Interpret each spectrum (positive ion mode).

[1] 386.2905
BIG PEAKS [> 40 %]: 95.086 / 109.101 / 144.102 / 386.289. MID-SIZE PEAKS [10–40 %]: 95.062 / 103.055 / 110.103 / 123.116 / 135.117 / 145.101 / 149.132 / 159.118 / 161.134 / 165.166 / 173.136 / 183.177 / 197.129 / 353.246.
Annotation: Tentative composition C21H40NO5+. Eluted at 173 s.

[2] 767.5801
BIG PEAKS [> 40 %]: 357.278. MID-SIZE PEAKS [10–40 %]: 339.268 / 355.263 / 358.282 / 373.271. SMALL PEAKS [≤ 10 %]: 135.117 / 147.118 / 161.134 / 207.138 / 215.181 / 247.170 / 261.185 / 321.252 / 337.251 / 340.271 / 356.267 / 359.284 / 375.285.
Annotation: Tentatively CC(CCC(=O)OC1CCC2(C)C(CCC3C2CC(O)C2(C)C(C(C)CCC(=O)O)CCC32)C1)C1CCC2C3CCC4CC(O)CCC4(C)C3CC(O)C12C or a related isomer (C48H78O7, [M+H]+). Likely class: Steroids and steroid derivatives. (p = 0.52). Eluted at 174 s.
Annotated peaks: m/z 135.117 C10H15+ | m/z 147.118 C11H15+ | m/z 207.138 C13H19O2+ | m/z 215.181 C16H23+ | m/z 247.170 C16H23O2+ | m/z 261.185 C17H25O2+ | m/z 337.251 C24H33O+ | m/z 339.268 C24H35O+ | m/z 355.263 C24H35O2+ | m/z 357.278 C24H37O2+
Ranked candidates for C48H78O7 [M+H]+: 12% CC(CCC(=O)OC1CCC2(C)C(C1)CC(O)C1C2CCC2(C)C(C(C)CCC(=O)O)CCC12)C1CCC2C3C(O)CC4CC(O)CCC4(C)C3CCC12C | 8% CC(CCC(=O)OC1CCC2(C)C(CCC3C2CC(O)C2(C)C(C(C)CCC(=O)O)CCC32)C1)C1CCC2C3CCC4CC(O)CCC4(C)C3CC(O)C12C | 3% CC(CCC(=O)O)C1CCC2C3C(O)CC4CC(OC(=O)CCC(C)C5CCC6C7CCC8CC(O)CCC8(C)C7CC(O)C56C)CCC4(C)C3CCC12C | 3% CC(CCC(=O)OC1CCC2(C)C(C1)CC(O)C1C2CCC2(C)C(C(C)CCC(=O)O)CCC12)C1CCC2C3CC(O)C4CC(O)CCC4(C)C3CCC12C | 3% CC(CCC(=O)OC1CC2CC(O)CCC2(C)C2CCC3(C)C(C(C)CCC(=O)O)CCC3C12)C1CCC2C3C(O)CC4CC(O)CCC4(C)C3CCC12C | 71% none of these

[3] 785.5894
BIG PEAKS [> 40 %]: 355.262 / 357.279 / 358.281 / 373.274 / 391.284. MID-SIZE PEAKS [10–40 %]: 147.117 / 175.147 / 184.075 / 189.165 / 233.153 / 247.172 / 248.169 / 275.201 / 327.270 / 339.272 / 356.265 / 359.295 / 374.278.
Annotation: Tentative composition C48H81O8+. (p = 0.85). Eluted at 168 s.
Annotated peaks: m/z 147.117 C11H15+ | m/z 189.165 C14H21+ | m/z 233.153 C15H21O2+ | m/z 247.172 C16H23O2+ | m/z 275.201 C18H27O2+ | m/z 327.270 C23H35O+ | m/z 339.272 C24H35O+ | m/z 355.262 C24H35O2+ | m/z 357.279 C24H37O2+ | m/z 359.295 C24H39O2+ | m/z 373.274 C24H37O3+ | m/z 391.284 C24H39O4+
Ranked candidates for C48H80O8 [M+H]+: 10% C=CCCCCCCCCC(=O)OCCOC(=O)CCC(C)C1CCC2C3C(O)CC4CC(OC(=O)CCCCCCCCC=C)CCC4(C)C3CC(O)C12C | 90% none of these

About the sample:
Source: Mus musculus
Instrument: impact
Material: feces
Genotype: ApoE knockout
Title: ApoE-Knockout Mice Hypoxia Antibiotics
Tags: Fecal, Mouse, Hypoxia
